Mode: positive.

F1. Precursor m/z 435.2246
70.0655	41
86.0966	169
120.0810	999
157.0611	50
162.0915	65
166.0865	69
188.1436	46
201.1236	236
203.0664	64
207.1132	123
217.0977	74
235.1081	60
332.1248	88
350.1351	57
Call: By mass alone: 166.0865 C9H12NO2+, 157.0611 C6H9N2O3+, 120.0810 C8H10N+, 86.0966 C5H12N+. Commonly read as 120.0810 (phenylalanine immonium), 86.0966 (leucine or isoleucine immonium), though other structures fit. Ranked ion formulas (unconfirmed): C21H31N4O6+ (100% of fragment height). tR 3.2 min.

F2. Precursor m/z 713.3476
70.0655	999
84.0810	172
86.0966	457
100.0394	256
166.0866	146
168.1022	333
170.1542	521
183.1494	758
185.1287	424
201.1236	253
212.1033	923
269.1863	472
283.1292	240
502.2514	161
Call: Ion C30H49N8O12+, likely [M+H]+ of C30H48N8O12; structure open. Class: Polypeptides. tR 3.2 min.
Peaks: 502.2514: C21H36N5O9+; 283.1292: C13H19N2O5+; 269.1863: C14H25N2O3+; 212.1033: C9H14N3O3+; 201.1236: C9H17N2O3+; 185.1287: C9H17N2O2+; 183.1494: C10H19N2O+; 170.1542: C10H20NO+; 168.1022: C9H14NO2+; 166.0866: C9H12NO2+; 100.0394: C4H6NO2+; 86.0966: C5H12N+; 84.0810: C5H10N+; 70.0655: C4H8N+

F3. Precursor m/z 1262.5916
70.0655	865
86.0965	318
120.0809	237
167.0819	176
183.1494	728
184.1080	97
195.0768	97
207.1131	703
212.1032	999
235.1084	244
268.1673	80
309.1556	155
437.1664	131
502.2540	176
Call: By mass alone: 167.0819 C8H11N2O2+, 120.0809 C8H10N+, 86.0965 C5H12N+, 70.0655 C4H8N+. Commonly read as 120.0809 (phenylalanine immonium), 86.0965 (leucine or isoleucine immonium), 70.0655 (proline immonium), though other structures fit. tR 3.3 min.

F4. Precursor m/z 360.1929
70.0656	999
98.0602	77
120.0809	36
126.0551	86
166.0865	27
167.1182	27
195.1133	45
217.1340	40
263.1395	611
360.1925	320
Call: Tentatively Pro-Pro-Phe, O=C(O)C(Cc1ccccc1)NC(=O)C1CCCN1C(=O)C1CCCN1 or a related isomer (C19H25N3O4, [M+H]+). Class: Polypeptides. tR 3.3 min.
Peaks: 360.1925: C19H26N3O4+ (precursor); 263.1395: C14H19N2O3+; 217.1340: C13H17N2O+; 195.1133: C10H15N2O2+; 126.0551: C6H8NO2+; 98.0602: C5H8NO+; 70.0656: C4H8N+
Candidates for C19H25N3O4 [M+H]+, with the chance of each: Pro-Pro-Phe, O=C(O)C(Cc1ccccc1)NC(=O)C1CCCN1C(=O)C1CCCN1 (46%); Pro-Phe-Pro, O=C(NC(Cc1ccccc1)C(=O)N1CCCC1C(=O)O)C1CCCN1 (4%); none of these (50%)

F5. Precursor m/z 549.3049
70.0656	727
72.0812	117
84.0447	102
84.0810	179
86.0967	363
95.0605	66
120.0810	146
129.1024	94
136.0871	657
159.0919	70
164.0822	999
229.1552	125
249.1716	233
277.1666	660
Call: By mass alone: 159.0919 C10H11N2+, 136.0871 C7H10N3+, 129.1024 C6H13N2O+, 120.0810 C8H10N+, 95.0605 C5H7N2+, 86.0967 C5H12N+, 84.0810 C5H10N+, 84.0447 C4H6NO+, 72.0812 C4H10N+, 70.0656 C4H8N+. Commonly read as 86.0967 (leucine or isoleucine immonium), 84.0810 (lysine or pipecolate immonium), 70.0656 (proline immonium), though other structures fit. tR 3.3 min.

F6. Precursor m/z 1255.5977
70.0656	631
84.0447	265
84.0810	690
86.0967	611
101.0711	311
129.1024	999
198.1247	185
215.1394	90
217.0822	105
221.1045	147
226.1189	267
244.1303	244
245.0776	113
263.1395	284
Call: By mass alone: 129.1024 C6H13N2O+, 101.0711 C4H9N2O+, 86.0967 C5H12N+, 84.0810 C5H10N+, 84.0447 C4H6NO+, 70.0656 C4H8N+. Commonly read as 86.0967 (leucine or isoleucine immonium), 84.0810 (lysine or pipecolate immonium), 84.0447 (glutamate or glutamine fragment), though other structures fit. tR 3.4 min.

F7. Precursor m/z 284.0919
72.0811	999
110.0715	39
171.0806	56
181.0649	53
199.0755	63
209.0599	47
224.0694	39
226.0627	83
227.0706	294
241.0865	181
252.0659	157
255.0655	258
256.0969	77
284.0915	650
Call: Ion formula C16H14NO4+; adduct and structure open. tR 3.6 min.

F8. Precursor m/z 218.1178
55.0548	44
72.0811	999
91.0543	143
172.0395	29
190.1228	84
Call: [M+H-H2O]+ of C13H17NO3; best candidate, uncertain: phenylacetylvaline, CC(C)C(NC(=O)Cc1ccccc1)C(=O)O. tR 3.7 min.
Peaks: 190.1228: C12H16NO+; 91.0543: C7H7+; 72.0811: C4H10N+; 55.0548: C4H7+
Candidates for C13H17NO3 [M+H-H2O]+, with the chance of each: phenylacetylvaline, CC(C)C(NC(=O)Cc1ccccc1)C(=O)O (58%); none of these (42%)

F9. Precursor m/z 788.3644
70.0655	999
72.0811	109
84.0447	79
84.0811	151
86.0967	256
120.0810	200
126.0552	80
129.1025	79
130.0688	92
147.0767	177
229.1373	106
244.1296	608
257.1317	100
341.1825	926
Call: By mass alone: 147.0767 C5H11N2O3+, 129.1025 C6H13N2O+, 126.0552 C6H8NO2+, 120.0810 C8H10N+, 86.0967 C5H12N+, 84.0811 C5H10N+, 84.0447 C4H6NO+, 72.0811 C4H10N+, 70.0655 C4H8N+. Commonly read as 120.0810 (phenylalanine immonium), 86.0967 (leucine or isoleucine immonium), 84.0811 (lysine or pipecolate immonium), though other structures fit. tR 3.7 min.

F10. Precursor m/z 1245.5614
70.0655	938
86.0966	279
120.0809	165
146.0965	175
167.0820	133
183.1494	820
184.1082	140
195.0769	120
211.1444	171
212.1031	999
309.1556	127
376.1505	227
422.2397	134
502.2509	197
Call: By mass alone: 167.0820 C8H11N2O2+, 146.0965 C10H12N+, 120.0809 C8H10N+, 86.0966 C5H12N+, 70.0655 C4H8N+. Commonly read as 120.0809 (phenylalanine immonium), 86.0966 (leucine or isoleucine immonium), 70.0655 (proline immonium), though other structures fit. tR 3.7 min.

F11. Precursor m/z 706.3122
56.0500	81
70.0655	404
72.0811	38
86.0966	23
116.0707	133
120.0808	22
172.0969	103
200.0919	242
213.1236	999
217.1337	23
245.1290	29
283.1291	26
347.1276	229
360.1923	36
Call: By mass alone: 172.0969 C8H14NO3+, 116.0707 C5H10NO2+, 70.0655 C4H8N+, 56.0500 C3H6N+. Commonly read as 70.0655 (proline immonium), though other structures fit. Ranked ion formulas (unconfirmed): C41H44N3O8+ (100% of fragment height). tR 3.7 min.

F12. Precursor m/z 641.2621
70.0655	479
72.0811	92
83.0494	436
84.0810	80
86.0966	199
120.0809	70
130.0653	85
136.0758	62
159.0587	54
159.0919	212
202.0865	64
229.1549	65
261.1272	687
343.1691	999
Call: By mass alone: 159.0919 C10H11N2+, 136.0758 C8H10NO+, 130.0653 C9H8N+, 120.0809 C8H10N+, 86.0966 C5H12N+, 84.0810 C5H10N+, 83.0494 C5H7O+, 72.0811 C4H10N+, 70.0655 C4H8N+. Commonly read as 159.0919 (tryptophan immonium), 86.0966 (leucine or isoleucine immonium), 70.0655 (proline immonium), though other structures fit. Ranked ion formulas (unconfirmed): C35H37N4O8+ (94% of fragment height). tR 3.8 min.

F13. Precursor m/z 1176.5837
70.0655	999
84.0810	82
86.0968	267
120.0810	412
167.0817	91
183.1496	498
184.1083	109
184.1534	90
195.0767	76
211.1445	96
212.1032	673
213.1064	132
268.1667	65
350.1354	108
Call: By mass alone: 167.0817 C8H11N2O2+, 120.0810 C8H10N+, 86.0968 C5H12N+, 84.0810 C5H10N+, 70.0655 C4H8N+. Commonly read as 120.0810 (phenylalanine immonium), 86.0968 (leucine or isoleucine immonium), 70.0655 (proline immonium), though other structures fit. tR 3.8 min.

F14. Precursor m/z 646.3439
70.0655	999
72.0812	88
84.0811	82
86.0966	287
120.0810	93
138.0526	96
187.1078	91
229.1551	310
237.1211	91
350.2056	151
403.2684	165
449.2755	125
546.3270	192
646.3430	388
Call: By mass alone: 120.0810 C8H10N+, 86.0966 C5H12N+, 84.0811 C5H10N+, 72.0812 C4H10N+, 70.0655 C4H8N+. Commonly read as 86.0966 (leucine or isoleucine immonium), 70.0655 (proline immonium), though other structures fit. tR 3.8 min.

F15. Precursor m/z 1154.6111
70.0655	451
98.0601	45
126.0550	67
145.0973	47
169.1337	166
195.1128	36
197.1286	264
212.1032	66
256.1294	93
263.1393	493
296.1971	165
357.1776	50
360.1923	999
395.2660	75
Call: By mass alone: 169.1337 C9H17N2O+, 126.0550 C6H8NO2+, 70.0655 C4H8N+. Commonly read as 70.0655 (proline immonium), though other structures fit. tR 3.8 min.

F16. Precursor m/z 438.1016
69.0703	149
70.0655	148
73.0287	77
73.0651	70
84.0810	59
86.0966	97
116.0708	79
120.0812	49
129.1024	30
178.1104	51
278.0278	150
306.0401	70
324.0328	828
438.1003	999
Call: By mass alone: 120.0812 C8H10N+, 116.0708 C5H10NO2+, 86.0966 C5H12N+, 84.0810 C5H10N+, 73.0651 C4H9O+, 73.0287 C3H5O2+, 70.0655 C4H8N+, 69.0703 C5H9+. Commonly read as 70.0655 (proline immonium), though other structures fit. Ranked ion formulas (unconfirmed): C23H20NO6S+ (90% of fragment height). tR 3.9 min.

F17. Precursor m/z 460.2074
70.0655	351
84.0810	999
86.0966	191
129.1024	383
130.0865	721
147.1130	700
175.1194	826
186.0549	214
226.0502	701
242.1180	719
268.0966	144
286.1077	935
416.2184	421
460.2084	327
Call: Mass differences fit CO2 to 416.2184. By mass alone: 147.1130 C6H15N2O2+, 130.0865 C6H12NO2+, 129.1024 C6H13N2O+, 86.0966 C5H12N+, 84.0810 C5H10N+, 70.0655 C4H8N+. Commonly read as 86.0966 (leucine or isoleucine immonium), 84.0810 (lysine or pipecolate immonium), 70.0655 (proline immonium), though other structures fit. tR 3.9 min.

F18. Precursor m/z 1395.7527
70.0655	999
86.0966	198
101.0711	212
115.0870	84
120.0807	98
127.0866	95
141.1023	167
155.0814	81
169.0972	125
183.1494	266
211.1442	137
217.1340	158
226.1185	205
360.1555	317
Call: By mass alone: 169.0972 C8H13N2O2+, 155.0814 C7H11N2O2+, 141.1023 C7H13N2O+, 127.0866 C6H11N2O+, 120.0807 C8H10N+, 115.0870 C5H11N2O+, 101.0711 C4H9N2O+, 86.0966 C5H12N+, 70.0655 C4H8N+. Commonly read as 86.0966 (leucine or isoleucine immonium), 70.0655 (proline immonium), though other structures fit. tR 3.9 min.

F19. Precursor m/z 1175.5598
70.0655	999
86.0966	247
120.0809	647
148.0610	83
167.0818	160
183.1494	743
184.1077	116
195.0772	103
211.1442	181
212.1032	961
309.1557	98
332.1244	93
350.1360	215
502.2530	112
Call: By mass alone: 167.0818 C8H11N2O2+, 148.0610 C5H10NO4+, 120.0809 C8H10N+, 86.0966 C5H12N+, 70.0655 C4H8N+. Commonly read as 120.0809 (phenylalanine immonium), 86.0966 (leucine or isoleucine immonium), 70.0655 (proline immonium), though other structures fit. tR 3.9 min.

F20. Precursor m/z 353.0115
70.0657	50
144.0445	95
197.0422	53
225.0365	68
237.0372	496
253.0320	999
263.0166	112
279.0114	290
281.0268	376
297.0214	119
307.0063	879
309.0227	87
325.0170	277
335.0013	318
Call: Mass differences fit H2O to 335.0013, CO to 325.0170, CH2O2 to 307.0063, C2H2O3 to 279.0114. Ranked ion formulas (unconfirmed): C12H10NaO11+ (86% of fragment height). Top candidate: [M+Na]+ of C12H10O11. If C12H10NaO11+: fragment formulas: 335.0013 C12H8NaO10+, 325.0170 C11H10NaO10+, 309.0227 C11H10NaO9+, 307.0063 C11H8NaO9+, 297.0214 C10H10NaO9+, 281.0268 C10H10NaO8+, 279.0114 C10H8NaO8+, 263.0166 C10H8NaO7+, 253.0320 C9H10NaO7+, 237.0372 C9H10NaO6+. tR 4.0 min.

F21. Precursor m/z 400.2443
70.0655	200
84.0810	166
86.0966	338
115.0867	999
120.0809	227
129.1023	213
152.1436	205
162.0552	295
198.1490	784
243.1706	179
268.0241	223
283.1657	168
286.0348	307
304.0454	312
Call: Tentative composition C19H34N3O6+. tR 4.0 min.
Peaks: 283.1657: C14H23N2O4+; 243.1706: C12H23N2O3+; 198.1490: C11H20NO2+; 162.0552: C9H8NO2+; 152.1436: C10H18N+; 129.1023: C6H13N2O+; 120.0809: C8H10N+; 115.0867: C5H11N2O+; 86.0966: C5H12N+; 84.0810: C5H10N+; 70.0655: C4H8N+

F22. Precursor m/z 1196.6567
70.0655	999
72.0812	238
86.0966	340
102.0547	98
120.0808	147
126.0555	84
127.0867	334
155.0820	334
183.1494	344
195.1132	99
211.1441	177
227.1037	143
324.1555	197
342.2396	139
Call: By mass alone: 155.0820 C7H11N2O2+, 127.0867 C6H11N2O+, 126.0555 C6H8NO2+, 120.0808 C8H10N+, 102.0547 C4H8NO2+, 86.0966 C5H12N+, 72.0812 C4H10N+, 70.0655 C4H8N+. Commonly read as 86.0966 (leucine or isoleucine immonium), 70.0655 (proline immonium), though other structures fit. tR 4.0 min.

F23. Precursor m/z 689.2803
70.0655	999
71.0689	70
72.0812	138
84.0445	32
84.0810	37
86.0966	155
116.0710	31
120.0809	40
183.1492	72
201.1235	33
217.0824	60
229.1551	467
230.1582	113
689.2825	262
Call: By mass alone: 86.0966 C5H12N+, 72.0812 C4H10N+, 70.0655 C4H8N+. Commonly read as 86.0966 (leucine or isoleucine immonium), 70.0655 (proline immonium), though other structures fit. tR 4.0 min.

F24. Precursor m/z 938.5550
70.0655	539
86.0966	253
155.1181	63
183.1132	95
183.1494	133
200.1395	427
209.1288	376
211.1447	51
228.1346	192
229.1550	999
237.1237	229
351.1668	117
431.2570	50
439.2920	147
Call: By mass alone: 155.1181 C8H15N2O+, 86.0966 C5H12N+, 70.0655 C4H8N+. Commonly read as 86.0966 (leucine or isoleucine immonium), 70.0655 (proline immonium), though other structures fit. tR 4.1 min.

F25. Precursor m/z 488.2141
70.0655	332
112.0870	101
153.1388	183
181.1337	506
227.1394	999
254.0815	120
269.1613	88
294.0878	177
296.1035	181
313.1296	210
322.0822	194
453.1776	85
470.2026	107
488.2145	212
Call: Tentative composition C23H30N5O7+. tR 4.1 min.
Peaks: 488.2145: C23H30N5O7+ (precursor); 470.2026: C23H28N5O6+; 453.1776: C23H25N4O6+; 296.1035: C16H14N3O3+; 294.0878: C16H12N3O3+; 269.1613: C12H21N4O3+; 254.0815: C15H12NO3+; 227.1394: C11H19N2O3+; 181.1337: C10H17N2O+; 153.1388: C9H17N2+; 112.0870: C5H10N3+; 70.0655: C4H8N+

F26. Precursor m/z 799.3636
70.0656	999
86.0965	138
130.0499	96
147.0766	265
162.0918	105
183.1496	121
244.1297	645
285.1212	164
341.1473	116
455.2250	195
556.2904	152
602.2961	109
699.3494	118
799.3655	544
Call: By mass alone: 147.0766 C5H11N2O3+, 130.0499 C5H8NO3+, 86.0965 C5H12N+, 70.0656 C4H8N+. Commonly read as 70.0656 (proline immonium), though other structures fit. tR 4.2 min.

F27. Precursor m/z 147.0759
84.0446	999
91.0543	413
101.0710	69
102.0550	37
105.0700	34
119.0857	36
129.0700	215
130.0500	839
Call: Mass differences fit NH3 to 130.0500. By mass alone: 130.0500 C5H8NO3+, 101.0710 C4H9N2O+, 84.0446 C4H6NO+. Commonly read as 84.0446 (glutamate or glutamine fragment), though other structures fit. tR 4.2 min.

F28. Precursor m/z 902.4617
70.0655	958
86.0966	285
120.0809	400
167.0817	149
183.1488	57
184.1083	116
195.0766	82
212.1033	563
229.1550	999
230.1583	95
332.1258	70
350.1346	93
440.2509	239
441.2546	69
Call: Tentatively CCC(C)C(NC(=O)C1CCCN1C(=O)C(CC(N)=O)NC(=O)C1CCCN1C(=O)C(NC(=O)C(CC(=O)O)NC(=O)C(CO)NC(=O)C(N)Cc1ccccc1)C(C)CC)C(=O)O or a related isomer (C42H63N9O13, [M+H]+). Class: Peptidomimetics. tR 4.2 min.
Peaks: 350.1346: C16H20N3O6+; 332.1258: C17H14N7O+; 229.1550: C11H21N2O3+; 212.1033: C9H14N3O3+; 195.0766: C9H11N2O3+; 184.1083: C8H14N3O2+; 183.1488: C10H19N2O+; 167.0817: C8H11N2O2+; 120.0809: C8H10N+; 86.0966: C5H12N+; 70.0655: C4H8N+
Candidates for C42H63N9O13 [M+H]+, with the chance of each: CCC(C)C(NC(=O)C1CCCN1C(=O)C(CC(N)=O)NC(=O)C1CCCN1C(=O)C(NC(=O)C(CC(=O)O)NC(=O)C(CO)NC(=O)C(N)Cc1ccccc1)C(C)CC)C(=O)O (28%); CCC(C)C(NC(=O)C(CC(=O)O)NC(=O)C(CO)NC(=O)C(N)Cc1ccccc1)C(=O)N1CCCC1C(=O)NC(CC(N)=O)C(=O)N1CCCC1C(=O)NC(CC(C)C)C(=O)O (in silico) (3%); none of these (69%)

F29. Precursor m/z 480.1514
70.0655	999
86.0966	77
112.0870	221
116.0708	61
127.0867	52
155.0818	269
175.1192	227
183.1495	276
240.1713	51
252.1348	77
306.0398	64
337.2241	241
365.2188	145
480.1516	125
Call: By mass alone: 155.0818 C7H11N2O2+, 127.0867 C6H11N2O+, 116.0708 C5H10NO2+, 112.0870 C5H10N3+, 86.0966 C5H12N+, 70.0655 C4H8N+. Commonly read as 70.0655 (proline immonium), though other structures fit. Ranked ion formulas (unconfirmed): C23H22N5O7+ (87% of fragment height). tR 4.2 min.

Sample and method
Species named by the depositors: Bacteria
Acquired on: Q Exactive
Strain: JB182
Title: Cheese culture extracts 20190516
Tags: cheese, bacteria, siderophore
Repository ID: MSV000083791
